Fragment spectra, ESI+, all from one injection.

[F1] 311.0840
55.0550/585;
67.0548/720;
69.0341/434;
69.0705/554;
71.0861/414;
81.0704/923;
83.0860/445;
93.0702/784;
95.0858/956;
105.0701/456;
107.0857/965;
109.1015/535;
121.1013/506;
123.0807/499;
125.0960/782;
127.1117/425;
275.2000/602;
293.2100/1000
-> Low-mass fragments fit 109.1015 C8H13+, 107.0857 C8H11+, 105.0701 C8H9+, 95.0858 C7H11+, 93.0702 C7H9+, 83.0860 C6H11+, 81.0704 C6H9+, 71.0861 C5H11+, 69.0705 C5H9+, 69.0341 C4H5O+, 67.0548 C5H7+, 55.0550 C4H7+. Retention time: 6.6 min.

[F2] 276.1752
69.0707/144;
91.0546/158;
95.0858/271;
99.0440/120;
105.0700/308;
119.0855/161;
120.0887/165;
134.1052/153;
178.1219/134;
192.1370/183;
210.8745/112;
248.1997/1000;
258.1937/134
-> Ion formula probably C20H22N+. A better scan would help confirm this. Retention time: 6.6 min.

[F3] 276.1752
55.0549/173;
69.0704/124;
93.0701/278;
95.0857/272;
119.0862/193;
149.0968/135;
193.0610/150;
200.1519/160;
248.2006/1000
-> Ion formula probably C20H22N+. A better scan would help confirm this. Retention time: 6.6 min.

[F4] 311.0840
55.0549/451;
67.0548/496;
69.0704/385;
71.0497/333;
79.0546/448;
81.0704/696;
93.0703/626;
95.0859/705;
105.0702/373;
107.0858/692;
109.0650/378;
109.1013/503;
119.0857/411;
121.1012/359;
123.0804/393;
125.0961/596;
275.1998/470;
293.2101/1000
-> Low-mass fragments fit 119.0857 C9H11+, 109.1013 C8H13+, 107.0858 C8H11+, 105.0702 C8H9+, 95.0859 C7H11+, 93.0703 C7H9+, 81.0704 C6H9+, 79.0546 C6H7+, 71.0497 C4H7O+, 69.0704 C5H9+, 67.0548 C5H7+, 55.0549 C4H7+. Retention time: 6.5 min.

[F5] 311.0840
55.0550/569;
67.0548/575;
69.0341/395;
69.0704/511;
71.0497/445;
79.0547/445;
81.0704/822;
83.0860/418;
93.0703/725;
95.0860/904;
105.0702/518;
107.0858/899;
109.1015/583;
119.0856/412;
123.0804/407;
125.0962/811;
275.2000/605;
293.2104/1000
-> Low-mass fragments fit 119.0856 C9H11+, 109.1015 C8H13+, 107.0858 C8H11+, 105.0702 C8H9+, 95.0860 C7H11+, 93.0703 C7H9+, 83.0860 C6H11+, 81.0704 C6H9+, 79.0547 C6H7+, 71.0497 C4H7O+, 69.0704 C5H9+, 69.0341 C4H5O+, 67.0548 C5H7+, 55.0550 C4H7+. Retention time: 6.6 min.

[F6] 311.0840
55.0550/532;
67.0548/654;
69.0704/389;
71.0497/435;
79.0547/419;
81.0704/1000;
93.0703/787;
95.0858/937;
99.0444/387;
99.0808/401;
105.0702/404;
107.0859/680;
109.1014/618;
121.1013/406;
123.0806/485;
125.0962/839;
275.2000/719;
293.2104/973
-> Low-mass fragments fit 109.1014 C8H13+, 107.0859 C8H11+, 105.0702 C8H9+, 95.0858 C7H11+, 93.0703 C7H9+, 81.0704 C6H9+, 79.0547 C6H7+, 71.0497 C4H7O+, 69.0704 C5H9+, 67.0548 C5H7+, 55.0550 C4H7+. Retention time: 6.6 min.

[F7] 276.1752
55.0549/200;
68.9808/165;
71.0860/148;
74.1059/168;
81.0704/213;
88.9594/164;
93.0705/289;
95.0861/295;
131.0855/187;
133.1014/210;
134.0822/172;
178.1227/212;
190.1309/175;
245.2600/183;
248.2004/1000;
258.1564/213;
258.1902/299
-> Ion formula probably C20H22N+. A better scan would help confirm this. Retention time: 6.6 min.

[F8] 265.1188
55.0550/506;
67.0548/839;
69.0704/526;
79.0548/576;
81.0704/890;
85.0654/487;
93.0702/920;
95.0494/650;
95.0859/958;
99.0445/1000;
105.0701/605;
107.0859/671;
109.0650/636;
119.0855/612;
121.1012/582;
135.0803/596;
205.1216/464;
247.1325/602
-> Ion formula C13H17N2O4+; adduct and structure open. A better scan would help confirm this. (p = 0.94). Retention time: 6.5 min.
Fragment ions: 135.0803 C9H11O+ (loss of C4H6N2O3) | 119.0855 C9H11+ (loss of C4H6N2O4) | 109.0650 C7H9O+ (loss of C6H8N2O3) | 107.0859 C8H11+ (loss of C5H6N2O4) | 105.0701 C8H9+ (loss of C5H8N2O4) | 99.0445 C5H7O2+ (loss of C8H10N2O2) | 95.0859 C7H11+ (loss of C6H6N2O4) | 95.0494 C6H7O+ (loss of C7H10N2O3) | 93.0702 C7H9+ (loss of C6H8N2O4) | 85.0654 C5H9O+ (loss of C8H8N2O3) | 81.0704 C6H9+ (loss of C7H8N2O4) | 79.0548 C6H7+ (loss of C7H10N2O4) | 69.0704 C5H9+ (loss of C8H8N2O4) | 67.0548 C5H7+ (loss of C8H10N2O4) | 55.0550 C4H7+

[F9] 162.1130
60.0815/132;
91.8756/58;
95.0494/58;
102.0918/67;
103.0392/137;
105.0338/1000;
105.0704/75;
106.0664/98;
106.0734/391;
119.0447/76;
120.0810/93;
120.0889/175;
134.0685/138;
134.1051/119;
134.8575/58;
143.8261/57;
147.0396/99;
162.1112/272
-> Ion formula probably C7H16NO3+. Some main peaks are unassigned, so the spectrum may be mixed. Retention time: 6.5 min.

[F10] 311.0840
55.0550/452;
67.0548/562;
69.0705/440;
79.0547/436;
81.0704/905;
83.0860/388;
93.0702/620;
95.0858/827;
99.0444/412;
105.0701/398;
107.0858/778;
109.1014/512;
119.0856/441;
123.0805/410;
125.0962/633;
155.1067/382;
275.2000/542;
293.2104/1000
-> Low-mass fragments fit 119.0856 C9H11+, 109.1014 C8H13+, 107.0858 C8H11+, 105.0701 C8H9+, 95.0858 C7H11+, 93.0702 C7H9+, 83.0860 C6H11+, 81.0704 C6H9+, 79.0547 C6H7+, 69.0705 C5H9+, 67.0548 C5H7+, 55.0550 C4H7+. Retention time: 6.6 min.

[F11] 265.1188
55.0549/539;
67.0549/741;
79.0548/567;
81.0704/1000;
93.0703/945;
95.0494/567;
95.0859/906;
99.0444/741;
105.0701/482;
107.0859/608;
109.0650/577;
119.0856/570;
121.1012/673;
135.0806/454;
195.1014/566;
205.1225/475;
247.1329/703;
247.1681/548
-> Ion formula C13H17N2O4+; adduct and structure open. A better scan would help confirm this. (p = 0.94). Retention time: 6.5 min.
Fragment ions: 195.1014 C11H15O3+ (loss of C2H2N2O) | 135.0806 C9H11O+ (loss of C4H6N2O3) | 119.0856 C9H11+ (loss of C4H6N2O4) | 109.0650 C7H9O+ (loss of C6H8N2O3) | 107.0859 C8H11+ (loss of C5H6N2O4) | 105.0701 C8H9+ (loss of C5H8N2O4) | 99.0444 C5H7O2+ (loss of C8H10N2O2) | 95.0859 C7H11+ (loss of C6H6N2O4) | 95.0494 C6H7O+ (loss of C7H10N2O3) | 93.0703 C7H9+ (loss of C6H8N2O4) | 81.0704 C6H9+ (loss of C7H8N2O4) | 79.0548 C6H7+ (loss of C7H10N2O4) | 67.0549 C5H7+ (loss of C8H10N2O4) | 55.0549 C4H7+

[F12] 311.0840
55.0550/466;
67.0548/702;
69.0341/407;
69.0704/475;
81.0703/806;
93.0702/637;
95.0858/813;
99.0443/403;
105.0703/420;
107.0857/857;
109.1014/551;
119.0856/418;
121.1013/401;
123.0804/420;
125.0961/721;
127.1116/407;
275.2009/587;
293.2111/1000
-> Low-mass fragments fit 119.0856 C9H11+, 109.1014 C8H13+, 107.0857 C8H11+, 105.0703 C8H9+, 95.0858 C7H11+, 93.0702 C7H9+, 81.0703 C6H9+, 69.0704 C5H9+, 69.0341 C4H5O+, 67.0548 C5H7+, 55.0550 C4H7+. Retention time: 6.6 min.

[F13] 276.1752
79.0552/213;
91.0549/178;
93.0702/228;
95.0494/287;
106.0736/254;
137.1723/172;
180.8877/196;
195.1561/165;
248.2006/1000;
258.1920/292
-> Ion formula probably C20H22N+. A better scan would help confirm this. Retention time: 6.6 min.

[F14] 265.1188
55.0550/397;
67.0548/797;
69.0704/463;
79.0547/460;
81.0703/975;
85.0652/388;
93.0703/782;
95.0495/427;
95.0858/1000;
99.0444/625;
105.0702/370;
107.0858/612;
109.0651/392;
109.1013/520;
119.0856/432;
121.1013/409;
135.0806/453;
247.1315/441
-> Ion formula C13H17N2O4+; adduct and structure open. A better scan would help confirm this. (p = 0.93). Retention time: 6.6 min.
Fragment ions: 135.0806 C9H11O+ (loss of C4H6N2O3) | 119.0856 C9H11+ (loss of C4H6N2O4) | 109.1013 C8H13+ (loss of C5H4N2O4) | 109.0651 C7H9O+ (loss of C6H8N2O3) | 107.0858 C8H11+ (loss of C5H6N2O4) | 105.0702 C8H9+ (loss of C5H8N2O4) | 99.0444 C5H7O2+ (loss of C8H10N2O2) | 95.0858 C7H11+ (loss of C6H6N2O4) | 95.0495 C6H7O+ (loss of C7H10N2O3) | 93.0703 C7H9+ (loss of C6H8N2O4) | 85.0652 C5H9O+ (loss of C8H8N2O3) | 81.0703 C6H9+ (loss of C7H8N2O4) | 79.0547 C6H7+ (loss of C7H10N2O4) | 69.0704 C5H9+ (loss of C8H8N2O4) | 67.0548 C5H7+ (loss of C8H10N2O4) | 55.0550 C4H7+

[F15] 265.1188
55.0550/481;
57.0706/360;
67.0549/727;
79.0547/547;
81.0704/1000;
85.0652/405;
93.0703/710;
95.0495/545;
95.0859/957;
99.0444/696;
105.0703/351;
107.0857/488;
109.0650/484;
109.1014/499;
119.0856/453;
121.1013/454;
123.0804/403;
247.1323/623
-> Ion formula C13H17N2O4+; adduct and structure open. A better scan would help confirm this. (p = 0.93). Retention time: 6.6 min.
Fragment ions: 123.0804 C8H11O+ (loss of C5H6N2O3) | 119.0856 C9H11+ (loss of C4H6N2O4) | 109.1014 C8H13+ (loss of C5H4N2O4) | 109.0650 C7H9O+ (loss of C6H8N2O3) | 107.0857 C8H11+ (loss of C5H6N2O4) | 105.0703 C8H9+ (loss of C5H8N2O4) | 99.0444 C5H7O2+ (loss of C8H10N2O2) | 95.0859 C7H11+ (loss of C6H6N2O4) | 95.0495 C6H7O+ (loss of C7H10N2O3) | 93.0703 C7H9+ (loss of C6H8N2O4) | 85.0652 C5H9O+ (loss of C8H8N2O3) | 81.0704 C6H9+ (loss of C7H8N2O4) | 79.0547 C6H7+ (loss of C7H10N2O4) | 67.0549 C5H7+ (loss of C8H10N2O4) | 57.0706 C4H9+ | 55.0550 C4H7+

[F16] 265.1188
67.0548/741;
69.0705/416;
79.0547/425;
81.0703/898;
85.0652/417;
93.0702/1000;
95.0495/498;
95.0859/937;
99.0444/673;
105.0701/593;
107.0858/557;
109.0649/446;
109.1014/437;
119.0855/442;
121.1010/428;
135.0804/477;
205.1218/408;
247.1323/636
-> Ion formula C13H17N2O4+; adduct and structure open. A better scan would help confirm this. (p = 0.94). Retention time: 6.6 min.
Fragment ions: 135.0804 C9H11O+ (loss of C4H6N2O3) | 119.0855 C9H11+ (loss of C4H6N2O4) | 109.1014 C8H13+ (loss of C5H4N2O4) | 109.0649 C7H9O+ (loss of C6H8N2O3) | 107.0858 C8H11+ (loss of C5H6N2O4) | 105.0701 C8H9+ (loss of C5H8N2O4) | 99.0444 C5H7O2+ (loss of C8H10N2O2) | 95.0859 C7H11+ (loss of C6H6N2O4) | 95.0495 C6H7O+ (loss of C7H10N2O3) | 93.0702 C7H9+ (loss of C6H8N2O4) | 85.0652 C5H9O+ (loss of C8H8N2O3) | 81.0703 C6H9+ (loss of C7H8N2O4) | 79.0547 C6H7+ (loss of C7H10N2O4) | 69.0705 C5H9+ (loss of C8H8N2O4) | 67.0548 C5H7+ (loss of C8H10N2O4)

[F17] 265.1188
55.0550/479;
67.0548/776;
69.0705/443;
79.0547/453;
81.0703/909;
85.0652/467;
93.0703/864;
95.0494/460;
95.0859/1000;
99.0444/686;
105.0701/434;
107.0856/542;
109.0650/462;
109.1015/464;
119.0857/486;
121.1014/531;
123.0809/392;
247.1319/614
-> Ion formula C13H17N2O4+; adduct and structure open. A better scan would help confirm this. (p = 0.93). Retention time: 6.6 min.
Fragment ions: 123.0809 C8H11O+ (loss of C5H6N2O3) | 119.0857 C9H11+ (loss of C4H6N2O4) | 109.1015 C8H13+ (loss of C5H4N2O4) | 109.0650 C7H9O+ (loss of C6H8N2O3) | 107.0856 C8H11+ (loss of C5H6N2O4) | 105.0701 C8H9+ (loss of C5H8N2O4) | 99.0444 C5H7O2+ (loss of C8H10N2O2) | 95.0859 C7H11+ (loss of C6H6N2O4) | 95.0494 C6H7O+ (loss of C7H10N2O3) | 93.0703 C7H9+ (loss of C6H8N2O4) | 85.0652 C5H9O+ (loss of C8H8N2O3) | 81.0703 C6H9+ (loss of C7H8N2O4) | 79.0547 C6H7+ (loss of C7H10N2O4) | 69.0705 C5H9+ (loss of C8H8N2O4) | 67.0548 C5H7+ (loss of C8H10N2O4) | 55.0550 C4H7+

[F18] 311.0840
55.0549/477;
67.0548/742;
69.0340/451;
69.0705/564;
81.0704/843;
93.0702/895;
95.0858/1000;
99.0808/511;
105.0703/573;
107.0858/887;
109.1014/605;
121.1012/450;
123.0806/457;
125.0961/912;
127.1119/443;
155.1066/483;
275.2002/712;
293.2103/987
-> Low-mass fragments fit 109.1014 C8H13+, 107.0858 C8H11+, 105.0703 C8H9+, 95.0858 C7H11+, 93.0702 C7H9+, 81.0704 C6H9+, 69.0705 C5H9+, 69.0340 C4H5O+, 67.0548 C5H7+, 55.0549 C4H7+. Retention time: 6.6 min.

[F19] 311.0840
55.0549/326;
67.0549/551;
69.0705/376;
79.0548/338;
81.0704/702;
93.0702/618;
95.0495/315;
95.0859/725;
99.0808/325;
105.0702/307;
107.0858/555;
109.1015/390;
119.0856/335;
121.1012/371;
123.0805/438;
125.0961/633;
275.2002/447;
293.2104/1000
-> Low-mass fragments fit 119.0856 C9H11+, 109.1015 C8H13+, 107.0858 C8H11+, 105.0702 C8H9+, 95.0859 C7H11+, 93.0702 C7H9+, 81.0704 C6H9+, 79.0548 C6H7+, 69.0705 C5H9+, 67.0549 C5H7+, 55.0549 C4H7+. Retention time: 6.5 min.

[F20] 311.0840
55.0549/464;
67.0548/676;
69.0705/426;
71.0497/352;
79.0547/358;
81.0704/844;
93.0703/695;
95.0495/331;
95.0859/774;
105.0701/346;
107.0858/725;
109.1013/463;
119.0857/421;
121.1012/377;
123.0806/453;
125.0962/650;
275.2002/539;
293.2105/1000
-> Low-mass fragments fit 119.0857 C9H11+, 109.1013 C8H13+, 107.0858 C8H11+, 105.0701 C8H9+, 95.0859 C7H11+, 93.0703 C7H9+, 81.0704 C6H9+, 79.0547 C6H7+, 71.0497 C4H7O+, 69.0705 C5H9+, 67.0548 C5H7+, 55.0549 C4H7+. Retention time: 6.5 min.

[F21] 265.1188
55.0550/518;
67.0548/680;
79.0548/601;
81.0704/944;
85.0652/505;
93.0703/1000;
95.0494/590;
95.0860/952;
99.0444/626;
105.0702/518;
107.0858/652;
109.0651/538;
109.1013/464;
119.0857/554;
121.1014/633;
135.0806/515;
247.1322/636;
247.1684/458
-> Ion formula C13H17N2O4+; adduct and structure open. A better scan would help confirm this. (p = 0.93). Retention time: 6.5 min.
Fragment ions: 135.0806 C9H11O+ (loss of C4H6N2O3) | 119.0857 C9H11+ (loss of C4H6N2O4) | 109.1013 C8H13+ (loss of C5H4N2O4) | 109.0651 C7H9O+ (loss of C6H8N2O3) | 107.0858 C8H11+ (loss of C5H6N2O4) | 105.0702 C8H9+ (loss of C5H8N2O4) | 99.0444 C5H7O2+ (loss of C8H10N2O2) | 95.0860 C7H11+ (loss of C6H6N2O4) | 95.0494 C6H7O+ (loss of C7H10N2O3) | 93.0703 C7H9+ (loss of C6H8N2O4) | 85.0652 C5H9O+ (loss of C8H8N2O3) | 81.0704 C6H9+ (loss of C7H8N2O4) | 79.0548 C6H7+ (loss of C7H10N2O4) | 67.0548 C5H7+ (loss of C8H10N2O4) | 55.0550 C4H7+

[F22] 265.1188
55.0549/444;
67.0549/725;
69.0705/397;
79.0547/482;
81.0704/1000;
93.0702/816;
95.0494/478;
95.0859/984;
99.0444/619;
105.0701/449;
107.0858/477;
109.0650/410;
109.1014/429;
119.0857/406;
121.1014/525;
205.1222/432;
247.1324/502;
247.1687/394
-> Ion formula C13H17N2O4+; adduct and structure open. A better scan would help confirm this. (p = 0.93). Retention time: 6.6 min.
Fragment ions: 119.0857 C9H11+ (loss of C4H6N2O4) | 109.1014 C8H13+ (loss of C5H4N2O4) | 109.0650 C7H9O+ (loss of C6H8N2O3) | 107.0858 C8H11+ (loss of C5H6N2O4) | 105.0701 C8H9+ (loss of C5H8N2O4) | 99.0444 C5H7O2+ (loss of C8H10N2O2) | 95.0859 C7H11+ (loss of C6H6N2O4) | 95.0494 C6H7O+ (loss of C7H10N2O3) | 93.0702 C7H9+ (loss of C6H8N2O4) | 81.0704 C6H9+ (loss of C7H8N2O4) | 79.0547 C6H7+ (loss of C7H10N2O4) | 69.0705 C5H9+ (loss of C8H8N2O4) | 67.0549 C5H7+ (loss of C8H10N2O4) | 55.0549 C4H7+

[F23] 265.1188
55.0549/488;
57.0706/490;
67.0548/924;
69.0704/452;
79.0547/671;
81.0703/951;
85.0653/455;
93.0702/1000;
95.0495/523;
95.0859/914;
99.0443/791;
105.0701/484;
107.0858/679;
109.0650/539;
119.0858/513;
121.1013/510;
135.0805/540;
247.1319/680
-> Ion formula C13H17N2O4+; adduct and structure open. A better scan would help confirm this. (p = 0.94). Retention time: 6.5 min.
Fragment ions: 135.0805 C9H11O+ (loss of C4H6N2O3) | 119.0858 C9H11+ (loss of C4H6N2O4) | 109.0650 C7H9O+ (loss of C6H8N2O3) | 107.0858 C8H11+ (loss of C5H6N2O4) | 105.0701 C8H9+ (loss of C5H8N2O4) | 99.0443 C5H7O2+ (loss of C8H10N2O2) | 95.0859 C7H11+ (loss of C6H6N2O4) | 95.0495 C6H7O+ (loss of C7H10N2O3) | 93.0702 C7H9+ (loss of C6H8N2O4) | 85.0653 C5H9O+ (loss of C8H8N2O3) | 81.0703 C6H9+ (loss of C7H8N2O4) | 79.0547 C6H7+ (loss of C7H10N2O4) | 69.0704 C5H9+ (loss of C8H8N2O4) | 67.0548 C5H7+ (loss of C8H10N2O4) | 57.0706 C4H9+ | 55.0549 C4H7+

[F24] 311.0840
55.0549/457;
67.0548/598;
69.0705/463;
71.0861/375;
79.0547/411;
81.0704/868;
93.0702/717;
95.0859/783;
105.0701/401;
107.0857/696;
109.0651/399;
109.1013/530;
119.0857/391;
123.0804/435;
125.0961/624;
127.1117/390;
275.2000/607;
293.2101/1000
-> Low-mass fragments fit 119.0857 C9H11+, 109.1013 C8H13+, 107.0857 C8H11+, 105.0701 C8H9+, 95.0859 C7H11+, 93.0702 C7H9+, 81.0704 C6H9+, 79.0547 C6H7+, 71.0861 C5H11+, 69.0705 C5H9+, 67.0548 C5H7+, 55.0549 C4H7+. Retention time: 6.5 min.

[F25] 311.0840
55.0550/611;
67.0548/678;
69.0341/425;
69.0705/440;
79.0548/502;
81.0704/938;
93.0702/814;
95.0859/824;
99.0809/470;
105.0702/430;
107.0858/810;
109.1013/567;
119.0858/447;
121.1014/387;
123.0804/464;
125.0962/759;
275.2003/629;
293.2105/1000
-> Low-mass fragments fit 119.0858 C9H11+, 109.1013 C8H13+, 107.0858 C8H11+, 105.0702 C8H9+, 95.0859 C7H11+, 93.0702 C7H9+, 81.0704 C6H9+, 79.0548 C6H7+, 69.0705 C5H9+, 69.0341 C4H5O+, 67.0548 C5H7+, 55.0550 C4H7+. Retention time: 6.6 min.

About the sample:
Source given for the study: chemicals
Acquired on: Q Exactive Plus
Study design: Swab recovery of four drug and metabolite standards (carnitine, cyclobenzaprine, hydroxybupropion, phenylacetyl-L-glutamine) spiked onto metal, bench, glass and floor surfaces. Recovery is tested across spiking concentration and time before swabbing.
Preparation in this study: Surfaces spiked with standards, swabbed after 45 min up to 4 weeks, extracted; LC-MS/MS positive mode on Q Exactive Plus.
Setting: Metal surface
Material: hydroxybupropion
Time: 40320 min
Dose: 0.0005 uM
Data set: Swabbing Project Massive Documents data
Accession: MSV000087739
